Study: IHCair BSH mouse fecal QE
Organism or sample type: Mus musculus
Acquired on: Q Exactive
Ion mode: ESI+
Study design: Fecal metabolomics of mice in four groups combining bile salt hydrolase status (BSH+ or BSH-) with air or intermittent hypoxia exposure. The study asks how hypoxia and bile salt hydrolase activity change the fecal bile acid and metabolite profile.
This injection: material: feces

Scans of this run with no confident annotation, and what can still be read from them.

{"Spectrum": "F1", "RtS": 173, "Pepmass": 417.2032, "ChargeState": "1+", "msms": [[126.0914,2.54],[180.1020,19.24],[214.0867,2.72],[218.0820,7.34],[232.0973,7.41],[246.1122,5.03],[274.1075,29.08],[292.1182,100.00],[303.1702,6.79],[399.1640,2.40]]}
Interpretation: Tentative formulas, best first: C22H29N2O6+ 0.22. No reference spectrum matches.

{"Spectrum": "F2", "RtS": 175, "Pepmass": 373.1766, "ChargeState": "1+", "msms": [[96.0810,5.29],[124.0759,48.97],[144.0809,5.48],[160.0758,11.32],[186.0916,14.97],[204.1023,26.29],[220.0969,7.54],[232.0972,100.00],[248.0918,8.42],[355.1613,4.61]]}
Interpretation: Tentative formulas, best first: C20H25N2O5+ 0.67. If right, neutral C20H24N2O5, [M+H]+. Assuming C20H25N2O5+: peaks explained: 248.0918 C13H14NO4+, 232.0972 C13H14NO3+, 220.0969 C12H14NO3+, 204.1023 C12H14NO2+, 186.0916 C12H12NO+, 160.0758 C10H10NO+, 144.0809 C10H10N+, 124.0759 C7H10NO+, 96.0810 C6H10N+. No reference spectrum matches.

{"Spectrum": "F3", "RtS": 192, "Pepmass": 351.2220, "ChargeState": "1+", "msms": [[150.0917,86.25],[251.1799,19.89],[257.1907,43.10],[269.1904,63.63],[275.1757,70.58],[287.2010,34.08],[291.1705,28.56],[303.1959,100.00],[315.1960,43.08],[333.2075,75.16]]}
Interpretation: Fragments with one fitting formula: 150.0917 C9H12NO+. No formula scored well. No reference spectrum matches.
